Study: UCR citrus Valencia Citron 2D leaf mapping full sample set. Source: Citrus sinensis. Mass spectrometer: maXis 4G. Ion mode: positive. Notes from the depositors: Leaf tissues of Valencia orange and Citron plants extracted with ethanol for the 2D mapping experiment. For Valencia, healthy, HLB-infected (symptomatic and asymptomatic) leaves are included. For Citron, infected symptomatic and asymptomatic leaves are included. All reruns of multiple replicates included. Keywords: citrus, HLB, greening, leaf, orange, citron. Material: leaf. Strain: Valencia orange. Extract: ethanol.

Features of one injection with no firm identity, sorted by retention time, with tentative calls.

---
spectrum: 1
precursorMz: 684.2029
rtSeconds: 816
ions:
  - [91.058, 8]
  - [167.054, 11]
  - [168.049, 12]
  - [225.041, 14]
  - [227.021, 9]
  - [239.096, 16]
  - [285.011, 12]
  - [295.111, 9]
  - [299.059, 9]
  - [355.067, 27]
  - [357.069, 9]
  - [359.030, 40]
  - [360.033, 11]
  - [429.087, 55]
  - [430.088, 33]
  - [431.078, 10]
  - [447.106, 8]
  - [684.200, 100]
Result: Reads as siloxane background ion. This scan alone may not settle the call.

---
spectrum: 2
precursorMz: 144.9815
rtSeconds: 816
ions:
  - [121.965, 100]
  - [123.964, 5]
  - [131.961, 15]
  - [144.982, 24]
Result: Reads as inorganic or metal-containing ion.

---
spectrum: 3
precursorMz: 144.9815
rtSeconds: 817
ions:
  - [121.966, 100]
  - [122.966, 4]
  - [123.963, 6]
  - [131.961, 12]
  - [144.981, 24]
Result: Reads as inorganic or metal-containing ion.

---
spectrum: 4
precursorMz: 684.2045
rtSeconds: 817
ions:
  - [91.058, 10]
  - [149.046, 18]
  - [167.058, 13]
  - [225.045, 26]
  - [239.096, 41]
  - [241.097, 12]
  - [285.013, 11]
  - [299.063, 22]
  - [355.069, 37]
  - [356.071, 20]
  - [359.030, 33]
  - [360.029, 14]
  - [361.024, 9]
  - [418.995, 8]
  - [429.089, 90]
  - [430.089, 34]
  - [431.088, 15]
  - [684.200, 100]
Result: Reads as siloxane background ion. This scan alone may not settle the call.

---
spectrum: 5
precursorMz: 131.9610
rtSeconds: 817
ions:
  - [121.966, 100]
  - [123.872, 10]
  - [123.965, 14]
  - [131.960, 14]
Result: Reads as inorganic or metal-containing ion. This scan alone may not settle the call.

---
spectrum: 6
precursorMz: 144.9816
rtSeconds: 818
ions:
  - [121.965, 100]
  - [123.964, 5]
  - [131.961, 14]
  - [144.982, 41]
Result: Reads as inorganic or metal-containing ion.

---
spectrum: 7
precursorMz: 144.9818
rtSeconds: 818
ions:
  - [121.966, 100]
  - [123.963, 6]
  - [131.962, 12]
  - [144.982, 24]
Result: Reads as inorganic or metal-containing ion.

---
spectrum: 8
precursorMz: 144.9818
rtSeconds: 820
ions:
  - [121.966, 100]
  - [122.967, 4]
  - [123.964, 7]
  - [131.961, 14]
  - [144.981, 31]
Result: Reads as inorganic or metal-containing ion.

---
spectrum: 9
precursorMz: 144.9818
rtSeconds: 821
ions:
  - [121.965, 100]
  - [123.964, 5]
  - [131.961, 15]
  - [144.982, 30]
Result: Reads as inorganic or metal-containing ion.

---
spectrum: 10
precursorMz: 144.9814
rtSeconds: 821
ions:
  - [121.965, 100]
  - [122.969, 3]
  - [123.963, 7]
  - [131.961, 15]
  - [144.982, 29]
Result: Reads as inorganic or metal-containing ion.

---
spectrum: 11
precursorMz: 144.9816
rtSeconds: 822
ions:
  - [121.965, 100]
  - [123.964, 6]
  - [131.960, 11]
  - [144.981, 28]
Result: Reads as inorganic or metal-containing ion.

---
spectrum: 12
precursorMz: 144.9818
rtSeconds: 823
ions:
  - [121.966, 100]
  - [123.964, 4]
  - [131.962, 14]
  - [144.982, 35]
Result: Reads as inorganic or metal-containing ion.

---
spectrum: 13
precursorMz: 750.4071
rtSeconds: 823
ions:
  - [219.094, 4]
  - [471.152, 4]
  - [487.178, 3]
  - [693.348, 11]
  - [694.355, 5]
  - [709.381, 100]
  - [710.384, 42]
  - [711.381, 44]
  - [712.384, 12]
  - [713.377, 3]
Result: Tentative formulas, best first: C39H60NO13+, score 0.12. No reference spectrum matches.

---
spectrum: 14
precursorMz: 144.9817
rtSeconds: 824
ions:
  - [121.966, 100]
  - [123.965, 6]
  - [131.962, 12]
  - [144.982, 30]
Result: Reads as inorganic or metal-containing ion.

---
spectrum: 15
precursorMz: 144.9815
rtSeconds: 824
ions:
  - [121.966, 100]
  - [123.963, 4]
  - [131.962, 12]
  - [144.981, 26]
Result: Reads as inorganic or metal-containing ion.

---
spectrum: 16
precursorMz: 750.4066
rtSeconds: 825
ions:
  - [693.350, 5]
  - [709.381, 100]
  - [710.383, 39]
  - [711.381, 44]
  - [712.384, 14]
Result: Tentative formulas, best first: C39H60NO13+, score 0.18. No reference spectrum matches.

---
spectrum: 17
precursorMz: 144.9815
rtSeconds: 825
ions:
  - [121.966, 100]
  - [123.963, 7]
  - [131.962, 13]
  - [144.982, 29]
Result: Reads as inorganic or metal-containing ion.

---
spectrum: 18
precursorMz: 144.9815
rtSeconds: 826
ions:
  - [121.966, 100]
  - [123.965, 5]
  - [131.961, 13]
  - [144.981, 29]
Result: Reads as inorganic or metal-containing ion.

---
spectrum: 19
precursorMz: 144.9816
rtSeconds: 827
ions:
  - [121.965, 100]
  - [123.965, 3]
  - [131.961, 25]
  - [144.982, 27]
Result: Reads as inorganic or metal-containing ion.

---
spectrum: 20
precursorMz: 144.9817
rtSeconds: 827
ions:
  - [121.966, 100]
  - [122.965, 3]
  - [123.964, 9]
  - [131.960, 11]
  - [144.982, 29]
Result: Reads as inorganic or metal-containing ion.

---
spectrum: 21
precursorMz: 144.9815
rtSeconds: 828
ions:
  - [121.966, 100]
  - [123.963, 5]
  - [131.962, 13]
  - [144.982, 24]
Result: Reads as inorganic or metal-containing ion.

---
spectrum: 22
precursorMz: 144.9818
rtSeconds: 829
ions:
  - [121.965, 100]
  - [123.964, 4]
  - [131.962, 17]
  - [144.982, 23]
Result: Reads as inorganic or metal-containing ion.

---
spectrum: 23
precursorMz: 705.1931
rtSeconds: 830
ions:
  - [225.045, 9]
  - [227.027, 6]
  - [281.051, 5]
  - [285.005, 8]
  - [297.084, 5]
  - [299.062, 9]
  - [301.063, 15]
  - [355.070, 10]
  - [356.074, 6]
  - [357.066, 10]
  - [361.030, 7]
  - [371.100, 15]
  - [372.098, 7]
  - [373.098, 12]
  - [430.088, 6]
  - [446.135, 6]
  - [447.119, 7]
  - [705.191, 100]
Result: No confident formula. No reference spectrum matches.

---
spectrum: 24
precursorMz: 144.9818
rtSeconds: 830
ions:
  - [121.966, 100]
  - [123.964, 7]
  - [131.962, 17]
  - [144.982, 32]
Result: Reads as inorganic or metal-containing ion.

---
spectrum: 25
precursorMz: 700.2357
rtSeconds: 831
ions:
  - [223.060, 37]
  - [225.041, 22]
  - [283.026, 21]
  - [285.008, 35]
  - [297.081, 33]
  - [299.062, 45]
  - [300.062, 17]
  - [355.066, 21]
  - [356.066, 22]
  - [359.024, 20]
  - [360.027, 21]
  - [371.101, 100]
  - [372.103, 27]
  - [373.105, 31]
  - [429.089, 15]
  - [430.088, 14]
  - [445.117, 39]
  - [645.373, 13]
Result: Reads as siloxane background ion.
